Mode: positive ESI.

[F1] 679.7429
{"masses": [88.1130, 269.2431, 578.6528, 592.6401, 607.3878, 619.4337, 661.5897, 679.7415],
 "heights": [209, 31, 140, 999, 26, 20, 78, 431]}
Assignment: Low-mass fragments fit 88.1130 C5H14N+. Candidate ion formulas, none certain: C45H95N2O+ (51% of fragment height). Observed at 9.6 min.

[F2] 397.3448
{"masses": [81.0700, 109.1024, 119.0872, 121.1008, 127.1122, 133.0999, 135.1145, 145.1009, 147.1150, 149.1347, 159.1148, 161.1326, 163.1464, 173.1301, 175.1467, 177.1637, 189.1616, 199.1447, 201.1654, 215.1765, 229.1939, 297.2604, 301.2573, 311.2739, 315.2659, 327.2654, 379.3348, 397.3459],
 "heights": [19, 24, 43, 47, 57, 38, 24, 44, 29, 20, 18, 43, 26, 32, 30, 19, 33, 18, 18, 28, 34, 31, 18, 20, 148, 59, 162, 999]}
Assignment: Ion formula probably C28H45O+. (p = 0.80). Observed at 9.7 min.
Ranked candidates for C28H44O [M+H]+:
ergosta-5,7,24(28)-trien-3beta-ol, C=C(CCC(C)C1CCC2C3=CC=C4CC(O)CCC4(C)C3CCC21C)C(C)C: 18%
Vitamin D2, C=C1CCC(O)CC1=CC=C1CCCC2(C)C1CCC2C(C)C=CC(C)C(C)C: 13%
Ergosterol D, CC(C)C(C)C=CC(C)C1CCC2C3=CCC4CC(O)CCC4(C)C3=CCC21C: 9%
C=C1CCC(O)CC1=CC=C1CCCC2(C)C1CCC2C(C)CCC(=C)C(C)C: 8%
24-MECTO, C=C(CCC(C)C1CCC2C3=CCC4CC(O)CCC4(C)C3=CCC21C)C(C)C: 3%
none of these: 49%
Annotated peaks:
81.0700: C6H9+
121.1008: C9H13+
127.1122: C8H15O+
133.0999: C10H13+
145.1009: C11H13+
161.1326: C12H17+
163.1464: C12H19+
175.1467: C13H19+
177.1637: C13H21+
229.1939: C17H25+
311.2739: C23H35+ (C5H10O lost)
315.2659: C22H35O+ (C6H10 lost)
327.2654: C23H35O+ (C5H10 lost)
379.3348: C28H43+ (H2O lost)
397.3459: C28H45O+ precursor

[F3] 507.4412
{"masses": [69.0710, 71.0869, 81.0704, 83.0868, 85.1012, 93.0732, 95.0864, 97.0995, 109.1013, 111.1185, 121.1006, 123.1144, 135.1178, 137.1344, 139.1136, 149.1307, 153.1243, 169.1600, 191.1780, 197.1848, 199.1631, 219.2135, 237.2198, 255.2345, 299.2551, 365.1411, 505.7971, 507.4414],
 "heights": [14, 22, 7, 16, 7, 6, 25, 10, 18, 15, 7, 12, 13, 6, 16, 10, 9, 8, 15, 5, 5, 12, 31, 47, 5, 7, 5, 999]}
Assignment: Ion formula probably C32H59O4+. A better scan would help confirm this. Observed at 9.7 min.

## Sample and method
Species: Homo sapiens
Sample: treatment: oleic acid; method: QTOF positive mode; time: 24 h; medium: delipidated serum DMEM; material: cells; dose: 200 uM; strain: Huh7 Lok cell line; genotype: GCKR P446L variant overexpression
Project: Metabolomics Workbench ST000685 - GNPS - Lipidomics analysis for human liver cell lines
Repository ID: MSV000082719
